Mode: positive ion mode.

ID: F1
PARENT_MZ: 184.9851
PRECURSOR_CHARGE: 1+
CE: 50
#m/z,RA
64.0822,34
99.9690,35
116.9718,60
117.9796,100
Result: Likely inorganic or metal-containing ion. Estimated probability 0.65. RT = 19.1 min

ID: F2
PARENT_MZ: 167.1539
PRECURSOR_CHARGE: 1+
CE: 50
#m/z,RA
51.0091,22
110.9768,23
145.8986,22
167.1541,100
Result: Best ion formula, uncertain: C10H19N2+. RT = 19.1 min

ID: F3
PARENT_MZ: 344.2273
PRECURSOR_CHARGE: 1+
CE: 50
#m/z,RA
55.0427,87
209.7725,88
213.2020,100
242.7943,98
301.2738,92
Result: Best ion formula, uncertain: C14H34NO8+. This scan alone may not settle the call. Some main peaks are unassigned, so the spectrum may be mixed. RT = 19.1 min

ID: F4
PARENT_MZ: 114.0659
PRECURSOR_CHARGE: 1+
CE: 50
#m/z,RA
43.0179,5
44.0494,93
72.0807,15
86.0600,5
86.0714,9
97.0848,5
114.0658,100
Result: Likely Creatinine, CN1CC(=O)NC1=N (C4H7N3O, [M+H]+). Class: Carboxylic acids and derivatives. Estimated probability 0.87. RT = 19.1 min.
Annotated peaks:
- 43.0179: C2H3O+ loss of C2H5N3
- 44.0494: C2H6N+ loss of C2H2N2O
- 86.0714: C3H8N3+ loss of CO
- 114.0658: C4H8N3O+ (precursor)
Chance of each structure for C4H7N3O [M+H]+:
- Creatinine, CN1CC(=O)NC1=N: 0.87
- not listed: 0.13

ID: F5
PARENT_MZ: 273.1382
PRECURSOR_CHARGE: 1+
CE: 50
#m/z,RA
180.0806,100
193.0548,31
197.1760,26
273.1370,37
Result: Composition C19H17N2+; not identified further. This scan alone may not settle the call. Estimated probability 0.94. RT = 19.1 min.
Annotated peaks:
- 180.0806: C13H10N+ loss of C6H7N
- 273.1370: C19H17N2+ (precursor)
Chance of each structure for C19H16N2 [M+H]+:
- N,N'-diphenylbenzenecarboximidamide, c1ccc(N=C(Nc2ccccc2)c2ccccc2)cc1: 0.22
- N-(benzhydrylideneamino)aniline, c1ccc(NN=C(c2ccccc2)c2ccccc2)cc1: 0.06
- not listed: 0.72

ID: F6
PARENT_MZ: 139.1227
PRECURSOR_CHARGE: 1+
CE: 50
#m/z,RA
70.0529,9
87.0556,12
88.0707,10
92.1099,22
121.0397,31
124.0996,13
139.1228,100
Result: Best ion formula, uncertain: C8H15N2+. RT = 19.1 min

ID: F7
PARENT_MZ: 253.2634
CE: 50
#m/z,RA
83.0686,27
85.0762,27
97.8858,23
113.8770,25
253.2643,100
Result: Best ion formula, uncertain: C16H33N2+. This scan alone may not settle the call. RT = 19.1 min

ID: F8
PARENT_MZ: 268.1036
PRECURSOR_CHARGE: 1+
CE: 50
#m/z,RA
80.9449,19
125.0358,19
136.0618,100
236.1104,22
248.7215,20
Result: Best ion formula, uncertain: C10H14N5O4+. Estimated probability 0.77. RT = 19.1 min.
Annotated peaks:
- 136.0618: C5H6N5+ loss of C5H8O4
Chance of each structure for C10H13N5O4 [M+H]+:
- 2-(hydroxymethyl)-5-(2-imino-1H-purin-9-yl)oxolane-3,4-diol, N=c1nc2c(c[nH]1)ncn2C1OC(CO)C(O)C1O: 0.17
- 2-(6-aminopurin-9-yl)oxane-3,4,5-triol, Nc1ncnc2c1ncn2C1OCC(O)C(O)C1O: 0.03
- Nc1nncc2c1ncn2C1OC(CO)C(O)C1O: 0.03
- Adenosine, Nc1ncnc2c1ncn2C1OC(CO)C(O)C1O: 0.03
- not listed: 0.74

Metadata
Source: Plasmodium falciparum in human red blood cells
MS platform: Thermo Orbitrap Exploris 240
Material: red blood cells
Strain: PfD7-GFP
Time: 12 h
Treatment: vehicle (DMSO)
Health: infected
Sample: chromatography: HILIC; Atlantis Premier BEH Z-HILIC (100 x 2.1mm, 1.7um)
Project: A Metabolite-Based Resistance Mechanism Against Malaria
